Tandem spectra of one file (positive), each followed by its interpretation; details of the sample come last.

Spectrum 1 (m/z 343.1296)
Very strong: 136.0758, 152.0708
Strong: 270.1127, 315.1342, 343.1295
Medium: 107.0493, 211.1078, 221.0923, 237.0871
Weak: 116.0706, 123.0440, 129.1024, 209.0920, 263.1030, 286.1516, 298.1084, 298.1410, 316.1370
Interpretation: Ion formula probably C18H19N2O5+. (p = 0.57). Observed at 1.3 min.
Peak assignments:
  107.0493 C7H7O+
  116.0706 C5H10NO2+
  123.0440 C7H7O2+
  136.0758 C8H10NO+
  152.0708 C8H10NO2+
  209.0920 C10H13N2O3+
  211.1078 C10H15N2O3+
  221.0923 C11H13N2O3+
  237.0871 C11H13N2O4+
  263.1030 C13H15N2O4+ (loss of C5H4O)
  270.1127 C16H16NO3+ (loss of C2H3NO2)
  298.1084 C17H16NO4+ (loss of CH3NO)
  315.1342 C17H19N2O4+ (loss of CO)
  343.1295 C18H19N2O5+ (precursor)
Possible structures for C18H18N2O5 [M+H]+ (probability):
  O=C1NC(Cc2ccc(O)c(O)c2)C(=O)NC1Cc1ccc(O)cc1, p=15%
  other, p=85%

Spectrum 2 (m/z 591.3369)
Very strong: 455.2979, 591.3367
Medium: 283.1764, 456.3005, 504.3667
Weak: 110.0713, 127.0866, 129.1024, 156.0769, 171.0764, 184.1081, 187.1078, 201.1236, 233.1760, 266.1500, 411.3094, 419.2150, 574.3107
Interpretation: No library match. Formula candidates: C34H47N4O3S+ (94% of fragment height); C30H47N4O8+ (90% of fragment height); C28H48N4NaO8+ (100% of fragment height). Neutral losses: NH3 to 574.3107. Fragments with one fitting formula: 171.0764 C7H11N2O3+, 110.0713 C5H8N3+. Observed at 2.0 min.

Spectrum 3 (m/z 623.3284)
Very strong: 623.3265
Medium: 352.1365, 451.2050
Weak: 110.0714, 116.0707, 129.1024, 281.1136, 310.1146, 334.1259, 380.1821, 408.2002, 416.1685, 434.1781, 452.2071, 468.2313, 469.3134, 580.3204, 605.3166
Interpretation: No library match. No formula scored well. Neutral losses: H2O to 605.3166. Fragments with one fitting formula: 116.0707 C5H10NO2+, 110.0714 C5H8N3+. Observed at 2.0 min.

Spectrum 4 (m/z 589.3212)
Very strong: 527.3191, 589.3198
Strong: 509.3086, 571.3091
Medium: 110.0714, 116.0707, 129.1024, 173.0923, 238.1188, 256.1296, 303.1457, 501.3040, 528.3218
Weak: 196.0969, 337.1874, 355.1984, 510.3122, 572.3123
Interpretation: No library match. Formula candidates: C25H45N6O10+ (91% of fragment height). Fragments with one fitting formula: 173.0923 C7H13N2O3+, 116.0707 C5H10NO2+, 110.0714 C5H8N3+. Possible markers: 110.0714 (histidine immonium). Observed at 2.0 min.

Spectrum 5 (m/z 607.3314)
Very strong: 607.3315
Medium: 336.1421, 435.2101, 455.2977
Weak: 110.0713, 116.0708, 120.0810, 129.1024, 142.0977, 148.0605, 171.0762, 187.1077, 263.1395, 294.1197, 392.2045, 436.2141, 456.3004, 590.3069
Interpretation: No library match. Formula candidates: C34H47N4O4S+ (100% of fragment height); C28H48N4NaO9+ (100% of fragment height). Fragments with one fitting formula: 171.0762 C7H11N2O3+, 148.0605 C5H10NO4+, 142.0977 C6H12N3O+, 116.0708 C5H10NO2+, 110.0713 C5H8N3+. Observed at 2.1 min.

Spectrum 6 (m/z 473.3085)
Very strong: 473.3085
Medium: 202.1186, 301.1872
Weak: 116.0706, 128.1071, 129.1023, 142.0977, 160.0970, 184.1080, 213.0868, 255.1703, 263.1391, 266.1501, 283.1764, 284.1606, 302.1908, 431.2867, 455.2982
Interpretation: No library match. Formula candidates: C21H41N6O6+ (90% of fragment height). Neutral losses: H2O to 455.2982. Fragments with one fitting formula: 160.0970 C7H14NO3+, 142.0977 C6H12N3O+, 128.1071 C7H14NO+, 116.0706 C5H10NO2+. Observed at 2.1 min.

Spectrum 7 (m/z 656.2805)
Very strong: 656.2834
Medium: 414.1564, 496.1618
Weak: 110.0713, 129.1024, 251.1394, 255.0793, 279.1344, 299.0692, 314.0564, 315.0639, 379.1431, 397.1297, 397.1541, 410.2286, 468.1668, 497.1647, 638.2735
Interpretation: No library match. Formula candidates: C34H41ClF2N5O4+ (97% of fragment height); C33H42N3O11+ (90% of fragment height). Top candidate: [M+H]+ of C34H40ClF2N5O4. Assuming C34H41ClF2N5O4+: assigned ions: 638.2735 C34H39ClF2N5O3+, 379.1431 C19H24ClN2O4+, 315.0639 C15H12ClN4O2+, 299.0692 C15H12ClN4O+, 279.1344 C14H19N2O4+, 110.0713 C5H8N3+. Observed at 2.2 min.

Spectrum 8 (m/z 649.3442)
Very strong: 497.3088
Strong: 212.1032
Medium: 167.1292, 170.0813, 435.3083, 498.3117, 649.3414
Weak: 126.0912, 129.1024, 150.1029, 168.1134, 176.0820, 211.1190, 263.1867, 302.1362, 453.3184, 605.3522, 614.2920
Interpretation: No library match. No formula scored well. Fragments with one fitting formula: 170.0813 C8H12NO3+, 168.1134 C8H14N3O+, 167.1292 C8H15N4+, 150.1029 C8H12N3+. Observed at 2.2 min.

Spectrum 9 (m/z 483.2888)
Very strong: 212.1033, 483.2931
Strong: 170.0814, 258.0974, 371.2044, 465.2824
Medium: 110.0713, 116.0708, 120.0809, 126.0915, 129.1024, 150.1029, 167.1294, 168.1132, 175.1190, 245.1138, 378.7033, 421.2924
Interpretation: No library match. No formula scored well. Fragments with one fitting formula: 170.0814 C8H12NO3+, 168.1132 C8H14N3O+, 167.1294 C8H15N4+, 150.1029 C8H12N3+, 126.0915 C7H12NO+, 116.0708 C5H10NO2+, 110.0713 C5H8N3+. Possible markers: 110.0713 (histidine immonium). Observed at 2.3 min.

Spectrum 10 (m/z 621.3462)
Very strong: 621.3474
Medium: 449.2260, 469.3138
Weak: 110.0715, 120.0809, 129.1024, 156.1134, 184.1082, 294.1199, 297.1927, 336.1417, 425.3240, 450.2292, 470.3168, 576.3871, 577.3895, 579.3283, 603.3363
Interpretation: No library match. Formula candidates: C35H49N4O4S+ (90% of fragment height). Fragments with one fitting formula: 156.1134 C7H14N3O+, 110.0715 C5H8N3+. Observed at 2.3 min.

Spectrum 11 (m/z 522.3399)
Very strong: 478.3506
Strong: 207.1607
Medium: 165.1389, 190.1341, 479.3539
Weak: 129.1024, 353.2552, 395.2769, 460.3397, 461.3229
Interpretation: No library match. No formula scored well. Neutral losses: CO2 to 478.3506. Fragments with one fitting formula: 165.1389 C10H17N2+. Observed at 2.3 min.

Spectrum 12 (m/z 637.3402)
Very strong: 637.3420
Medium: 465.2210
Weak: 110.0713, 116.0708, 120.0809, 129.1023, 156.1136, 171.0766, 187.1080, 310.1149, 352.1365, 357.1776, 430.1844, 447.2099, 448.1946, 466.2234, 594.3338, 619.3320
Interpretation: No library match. No formula scored well. Neutral losses: HNCO to 594.3338. Fragments with one fitting formula: 171.0766 C7H11N2O3+, 156.1136 C7H14N3O+, 116.0708 C5H10NO2+, 110.0713 C5H8N3+. Possible markers: 110.0713 (histidine immonium). Observed at 2.3 min.

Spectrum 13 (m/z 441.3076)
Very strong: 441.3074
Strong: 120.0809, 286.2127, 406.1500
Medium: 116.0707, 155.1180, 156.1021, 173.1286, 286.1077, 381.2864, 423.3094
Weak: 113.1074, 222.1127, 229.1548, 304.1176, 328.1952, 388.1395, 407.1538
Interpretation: Ion formula probably C22H41N4O5+. (p = 0.77). Observed at 3.0 min.
Peak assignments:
  113.1074 C6H13N2+
  116.0707 C5H10NO2+
  155.1180 C8H15N2O+
  156.1021 C8H14NO2+
  173.1286 C8H17N2O2+
  222.1127 C12H16NO3+
  229.1548 C11H21N2O3+
  286.2127 C14H28N3O3+
  381.2864 C20H37N4O3+ (loss of C2H4O2)
  441.3074 C22H41N4O5+ (precursor)

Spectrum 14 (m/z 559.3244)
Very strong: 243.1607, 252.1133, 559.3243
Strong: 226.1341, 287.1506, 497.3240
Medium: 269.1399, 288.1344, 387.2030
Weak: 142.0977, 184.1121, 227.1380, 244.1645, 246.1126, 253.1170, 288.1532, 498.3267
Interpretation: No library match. Formula candidates: C28H43N6O6+ (94% of fragment height). Fragments with one fitting formula: 142.0977 C6H12N3O+. Observed at 3.7 min.

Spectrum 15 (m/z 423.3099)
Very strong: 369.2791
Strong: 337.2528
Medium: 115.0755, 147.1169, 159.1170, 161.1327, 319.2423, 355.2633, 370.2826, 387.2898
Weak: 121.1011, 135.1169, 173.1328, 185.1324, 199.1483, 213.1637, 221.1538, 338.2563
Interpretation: Tentatively Cholic Acid, Methyl Ester, COC(=O)CCC(C)C1CCC2C3C(O)CC4CC(O)CCC4(C)C3CC(O)C12C or a related isomer (C25H42O5, [M+H]+). (p = 0.62). Observed at 6.7 min.
Peak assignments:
  115.0755 C6H11O2+
  121.1011 C9H13+
  135.1169 C10H15+
  147.1169 C11H15+
  159.1170 C12H15+
  161.1327 C12H17+
  173.1328 C13H17+
  185.1324 C14H17+
  199.1483 C15H19+
  213.1637 C16H21+
  221.1538 C14H21O2+
  319.2423 C24H31+
  337.2528 C24H33O+ (loss of CH10O4)
  355.2633 C24H35O2+ (loss of CH8O3)
  369.2791 C25H37O2+ (loss of 3 H2O)
  387.2898 C25H39O3+ (loss of 2 H2O)

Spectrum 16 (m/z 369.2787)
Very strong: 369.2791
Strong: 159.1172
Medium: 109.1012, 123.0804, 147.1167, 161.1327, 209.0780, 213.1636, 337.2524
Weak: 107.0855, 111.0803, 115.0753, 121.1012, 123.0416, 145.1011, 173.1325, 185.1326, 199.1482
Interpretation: C25H37O2+; most likely C25H40O4 as [M+H-2H2O]+. No structure assigned. Likely class: Steroids and steroid derivatives. (p = 0.84). Observed at 6.7 min.
Peak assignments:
  107.0855 C8H11+
  109.1012 C8H13+
  111.0803 C7H11O+
  115.0753 C6H11O2+
  121.1012 C9H13+
  123.0804 C8H11O+
  145.1011 C11H13+
  147.1167 C11H15+
  159.1172 C12H15+
  161.1327 C12H17+
  173.1325 C13H17+
  185.1326 C14H17+
  199.1482 C15H19+
  213.1636 C16H21+
  337.2524 C24H33O+ (loss of CH4O)
  369.2791 C25H37O2+ (precursor)
Possible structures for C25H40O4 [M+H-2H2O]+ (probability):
  COC(=O)CCC(C)C1CCC2C3C(O)CC4C=C(O)CCC4(C)C3CCC12C, p=16%
  COC(=O)CCC(C)C1CCC2C3CC=C4C(O)C(O)CCC4(C)C3CCC12C, p=4%
  COC(=O)CCC(C)C1CCC2C3CC(=O)C4CC(O)CCC4(C)C3CCC12C, p=3%
  other, p=77%

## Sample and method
Source: Kitasatospora sp. OK780
Instrument: Q Exactive
Study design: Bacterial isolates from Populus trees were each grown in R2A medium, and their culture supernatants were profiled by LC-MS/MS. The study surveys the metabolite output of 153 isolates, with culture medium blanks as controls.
Medium: R2A
Method: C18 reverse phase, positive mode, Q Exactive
Strain: Kitasatospora sp. OK780
Material: culture supernatant
Extract: methanol-water (1:1)
Dataset: Populus trees 153 microbial isolates
Keywords: Populus tree, Plant-microbiome
MassIVE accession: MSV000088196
